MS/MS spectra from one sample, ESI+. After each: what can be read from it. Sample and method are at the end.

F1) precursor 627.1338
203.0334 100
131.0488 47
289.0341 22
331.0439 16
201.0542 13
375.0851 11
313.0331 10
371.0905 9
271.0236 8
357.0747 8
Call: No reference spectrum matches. Candidate ion formulas, none certain: C30H27O15+ 0.83. If right, neutral C30H26O15, [M+H]+. Assuming C30H27O15+: assigned ions: 375.0851 C22H15O6+, 371.0905 C23H15O5+, 357.0747 C22H13O5+, 331.0439 C16H11O8+, 313.0331 C16H9O7+, 289.0341 C14H9O7+, 203.0334 C11H7O4+, 201.0542 C12H9O3+, 131.0488 C9H7O+. RT = 419 s

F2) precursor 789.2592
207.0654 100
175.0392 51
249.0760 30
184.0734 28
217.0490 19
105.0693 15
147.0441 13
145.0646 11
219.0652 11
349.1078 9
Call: Ion formula probably C38H45O18+. (p = 0.58). RT = 419 s.
Annotated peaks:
- 349.1078 C21H17O5+
- 249.0760 C13H13O5+
- 219.0652 C12H11O4+
- 217.0490 C12H9O4+
- 207.0654 C11H11O4+
- 184.0734 C9H12O4+•
- 175.0392 C10H7O3+
- 147.0441 C9H7O2+
- 145.0646 C10H9O+
- 105.0693 C8H9+

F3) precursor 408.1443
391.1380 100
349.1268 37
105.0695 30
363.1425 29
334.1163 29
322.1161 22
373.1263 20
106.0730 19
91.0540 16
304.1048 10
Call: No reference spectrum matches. Formula: undetermined. Fragments with one fitting formula: 105.0695 C8H9+, 91.0540 C7H7+. Commonly read as 91.0540 (benzyl or tropylium), though other structures fit. RT = 419 s

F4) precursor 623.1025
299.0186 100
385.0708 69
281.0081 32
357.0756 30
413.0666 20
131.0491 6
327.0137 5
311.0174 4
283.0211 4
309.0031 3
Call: Ion formula probably C30H23O15+. (p = 0.68). RT = 421 s.
Annotated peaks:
- 385.0708 C23H13O6+
- 357.0756 C22H13O5+
- 131.0491 C9H7O+

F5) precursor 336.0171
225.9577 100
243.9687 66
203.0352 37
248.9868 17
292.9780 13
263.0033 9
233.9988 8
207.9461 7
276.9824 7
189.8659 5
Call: Likely inorganic or metal-containing ion. (p = 0.65). RT = 422 s

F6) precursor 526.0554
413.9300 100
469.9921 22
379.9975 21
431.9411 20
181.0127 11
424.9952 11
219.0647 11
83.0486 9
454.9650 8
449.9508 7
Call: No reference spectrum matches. Formula: undetermined. Neutral losses: C4H8 to 469.9921, C6H10O4 to 379.9975. RT = 422 s

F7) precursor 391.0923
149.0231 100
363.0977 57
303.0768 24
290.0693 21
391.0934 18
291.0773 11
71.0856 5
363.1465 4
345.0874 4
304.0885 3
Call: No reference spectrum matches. Candidate ion formulas, none certain: C21H15N2O6+ 0.89. If right, neutral C21H14N2O6, [M+H]+. Assuming C21H15N2O6+: peaks explained: 363.0977 C20H15N2O5+, 303.0768 C18H11N2O3+, 149.0231 C8H5O3+. Neutral losses: CO to 363.0977. RT = 429 s

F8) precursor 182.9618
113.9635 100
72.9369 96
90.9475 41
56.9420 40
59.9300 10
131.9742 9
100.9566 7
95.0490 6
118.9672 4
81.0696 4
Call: Likely inorganic or metal-containing ion. (p = 0.80). RT = 431 s

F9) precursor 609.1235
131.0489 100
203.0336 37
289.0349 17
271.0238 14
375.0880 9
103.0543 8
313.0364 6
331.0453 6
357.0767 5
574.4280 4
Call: Ion formula probably C30H25O14+. (p = 0.75). RT = 441 s.
Ranked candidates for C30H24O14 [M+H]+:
- 0.11 O=C1OC2(CCC3(CC2)OC(=O)C(=CC=CC=Cc2c(O)coc2O)C(=O)O3)OC(=O)C1=CC=CC=CC1=C(O)COC1=O
- 0.89 something else
Annotated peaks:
- 331.0453 C16H11O8+
- 289.0349 C14H9O7+
- 203.0336 C11H7O4+
- 131.0489 C9H7O+
- 103.0543 C8H7+

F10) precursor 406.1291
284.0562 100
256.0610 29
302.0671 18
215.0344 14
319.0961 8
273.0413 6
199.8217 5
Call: Ion formula probably C23H20NO6+. RT = 450 s

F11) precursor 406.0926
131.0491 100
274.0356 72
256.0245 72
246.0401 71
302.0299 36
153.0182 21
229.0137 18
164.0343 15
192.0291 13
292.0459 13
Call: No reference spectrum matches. Candidate ion formulas, none certain: C17H21NNaO7S+ 0.16. RT = 456 s

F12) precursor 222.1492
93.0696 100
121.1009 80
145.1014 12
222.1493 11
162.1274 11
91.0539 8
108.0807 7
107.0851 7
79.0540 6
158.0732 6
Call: Ion formula probably C13H20NO2+. (p = 0.87). RT = 457 s.
Annotated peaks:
- 222.1493 C13H20NO2+ (precursor)
- 162.1274 C11H16N+ (C2H4O2 lost)
- 145.1014 C11H13+ (C2H7NO2 lost)
- 121.1009 C9H13+
- 108.0807 C7H10N+
- 107.0851 C8H11+
- 93.0696 C7H9+
- 91.0539 C7H7+
- 79.0540 C6H7+

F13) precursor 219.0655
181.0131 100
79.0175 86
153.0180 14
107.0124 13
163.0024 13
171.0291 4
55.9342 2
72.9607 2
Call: Ion formula probably C12H11O4+. (p = 0.78). RT = 472 s.
Annotated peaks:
- 153.0180 C7H5O4+ (C5H6 lost)
- 79.0175 C5H3O+

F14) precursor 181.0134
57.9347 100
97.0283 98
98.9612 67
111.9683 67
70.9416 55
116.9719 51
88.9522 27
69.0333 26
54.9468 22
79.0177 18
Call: Ion formula C8H5O5+; adduct and structure open. Possibly formed in the source. Some main peaks are unassigned, so the spectrum may be mixed. RT = 472 s

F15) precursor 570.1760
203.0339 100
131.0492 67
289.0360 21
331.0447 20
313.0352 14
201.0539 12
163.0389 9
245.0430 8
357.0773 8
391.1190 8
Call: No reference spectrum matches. Candidate ion formulas, none certain: C32H28NO9+ 0.60. If right, neutral C32H27NO9, [M+H]+. Assuming C32H28NO9+: main product ions: 331.0447 C16H11O8+, 203.0339 C11H7O4+, 201.0539 C12H9O3+, 163.0389 C9H7O3+, 131.0492 C9H7O+. RT = 482 s

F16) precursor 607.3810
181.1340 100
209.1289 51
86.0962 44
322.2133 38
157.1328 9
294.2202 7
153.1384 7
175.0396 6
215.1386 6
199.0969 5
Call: Ion formula probably C30H51N6O7+. (p = 0.68). RT = 489 s.
Ranked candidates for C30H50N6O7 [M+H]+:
- 0.10 fusahexin, CC(C)CC1NC(=O)C(C)NC(=O)C(CC(C)C)NC(=O)C(CC(C)C)NC(=O)C2CCC3OC(C)C(NC1=O)C(=O)N32
- 0.07 CCC(C)C1NC(=O)C2CC=CN2C(=O)C(C(C)O)NC(=O)C(CC(C)C)NC(=O)C(C)NC(=O)C(CC(C)C)NC1=O (in silico)
- 0.83 something else
Annotated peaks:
- 294.2202 C21H28N+
- 215.1386 C10H19N2O3+
- 209.1289 C11H17N2O2+
- 181.1340 C10H17N2O+
- 175.0396 C10H7O3+
- 157.1328 C8H17N2O+
- 153.1384 C9H17N2+
- 86.0962 C5H12N+

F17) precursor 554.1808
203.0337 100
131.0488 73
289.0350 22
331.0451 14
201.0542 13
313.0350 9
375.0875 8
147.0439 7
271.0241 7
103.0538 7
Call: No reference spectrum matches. Candidate ion formulas, none certain: C24H32N3O10S+ 0.15. Fragments with one fitting formula: 103.0538 C8H7+. RT = 504 s

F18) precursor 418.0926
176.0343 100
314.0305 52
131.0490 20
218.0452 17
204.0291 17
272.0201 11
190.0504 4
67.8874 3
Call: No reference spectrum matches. Candidate ion formulas, none certain: C18H21NNaO7S+ 0.34. RT = 505 s

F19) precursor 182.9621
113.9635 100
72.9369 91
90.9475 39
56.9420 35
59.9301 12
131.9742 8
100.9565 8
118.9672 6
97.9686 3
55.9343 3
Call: Likely inorganic or metal-containing ion. (p = 0.80). RT = 510 s

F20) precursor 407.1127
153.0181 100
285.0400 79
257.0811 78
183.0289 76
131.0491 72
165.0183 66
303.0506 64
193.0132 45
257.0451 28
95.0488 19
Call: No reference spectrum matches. Candidate ion formulas, none certain: C23H19O7+ 0.86. Assuming C23H19O7+: assigned ions: 303.0506 C15H11O7+, 285.0400 C15H9O6+, 257.0811 C15H13O4+, 193.0132 C9H5O5+, 183.0289 C8H7O5+, 165.0183 C8H5O4+, 153.0181 C7H5O4+, 131.0491 C9H7O+, 95.0488 C6H7O+. RT = 513 s

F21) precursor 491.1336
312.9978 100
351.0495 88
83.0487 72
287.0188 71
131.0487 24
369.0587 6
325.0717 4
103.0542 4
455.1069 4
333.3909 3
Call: Ion formula probably C27H23O9+. (p = 0.70). RT = 514 s.
Annotated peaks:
- 369.0587 C19H13O8+
- 351.0495 C19H11O7+
- 131.0487 C9H7O+
- 103.0542 C8H7+
- 83.0487 C5H7O+

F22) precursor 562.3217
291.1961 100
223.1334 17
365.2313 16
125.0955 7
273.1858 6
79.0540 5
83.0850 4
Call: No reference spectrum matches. Candidate ion formulas, none certain: C27H48NO11+ 0.79. Assuming C27H48NO11+: main product ions: 365.2313 C21H33O5+, 291.1961 C18H27O3+, 223.1334 C13H19O3+, 125.0955 C8H13O+, 83.0850 C6H11+, 79.0540 C6H7+. RT = 521 s

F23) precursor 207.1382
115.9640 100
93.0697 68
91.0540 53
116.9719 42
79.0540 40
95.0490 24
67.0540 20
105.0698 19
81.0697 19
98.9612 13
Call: Ion formula probably C13H19O2+. (p = 0.65). RT = 526 s.
Annotated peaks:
- 105.0698 C8H9+
- 95.0490 C6H7O+
- 93.0697 C7H9+
- 91.0540 C7H7+
- 81.0697 C6H9+
- 79.0540 C6H7+
- 67.0540 C5H7+

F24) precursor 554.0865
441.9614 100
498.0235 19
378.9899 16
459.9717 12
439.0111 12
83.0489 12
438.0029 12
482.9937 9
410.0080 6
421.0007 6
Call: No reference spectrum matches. Formula: undetermined. Neutral losses: C4H8 to 498.0235. Fragments with one fitting formula: 83.0489 C5H7O+. RT = 529 s

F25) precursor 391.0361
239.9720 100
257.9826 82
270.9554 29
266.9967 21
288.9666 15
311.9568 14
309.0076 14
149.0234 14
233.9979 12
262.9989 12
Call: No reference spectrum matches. Candidate ion formulas, none certain: C14H16ClN2O7S+ 0.11. RT = 530 s

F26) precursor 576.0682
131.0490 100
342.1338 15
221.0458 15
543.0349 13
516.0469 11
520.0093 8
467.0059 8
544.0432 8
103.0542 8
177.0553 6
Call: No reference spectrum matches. Formula: undetermined. Neutral losses: C2H4O2 to 516.0469. Fragments with one fitting formula: 103.0542 C8H7+. RT = 530 s

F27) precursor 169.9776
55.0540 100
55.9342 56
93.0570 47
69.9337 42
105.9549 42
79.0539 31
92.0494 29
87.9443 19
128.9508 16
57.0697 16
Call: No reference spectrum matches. Formula: undetermined. RT = 538 s

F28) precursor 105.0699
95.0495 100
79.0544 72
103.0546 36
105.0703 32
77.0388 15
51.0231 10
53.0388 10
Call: Ion formula C8H9+; adduct and structure open. RT = 546 s

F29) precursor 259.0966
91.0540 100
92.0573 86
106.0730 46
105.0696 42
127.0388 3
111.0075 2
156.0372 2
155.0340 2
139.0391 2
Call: [M+H]+ of C15H14O4; best candidate, uncertain: 2',4',6'-Trihydroxydihydrochalcone, O=C(CCc1ccccc1)c1c(O)cc(O)cc1O. (p = 0.52). RT = 547 s.
Ranked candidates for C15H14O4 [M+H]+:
- 0.52 2',4',6'-Trihydroxydihydrochalcone, O=C(CCc1ccccc1)c1c(O)cc(O)cc1O
- 0.48 something else
Annotated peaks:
- 105.0696 C8H9+
- 91.0540 C7H7+

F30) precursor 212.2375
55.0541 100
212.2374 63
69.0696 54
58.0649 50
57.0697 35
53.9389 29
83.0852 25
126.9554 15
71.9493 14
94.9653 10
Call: Ion formula C14H30N+; adduct and structure open. (p = 1.00). RT = 548 s.
Annotated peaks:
- 212.2374 C14H30N+ (precursor)
- 83.0852 C6H11+
- 69.0696 C5H9+
- 58.0649 C3H8N+
- 57.0697 C4H9+
- 55.0541 C4H7+

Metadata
Organism or sample type: Piper
MS platform: Orbitrap ID-X
Preparation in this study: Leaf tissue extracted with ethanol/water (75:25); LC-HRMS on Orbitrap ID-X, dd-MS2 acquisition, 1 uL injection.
Material: leaf
Extract: ethanol/water 75:25
Method: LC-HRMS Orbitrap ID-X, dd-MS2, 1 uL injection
Data set: Piper Plants LC-HRMS Screening
Keywords: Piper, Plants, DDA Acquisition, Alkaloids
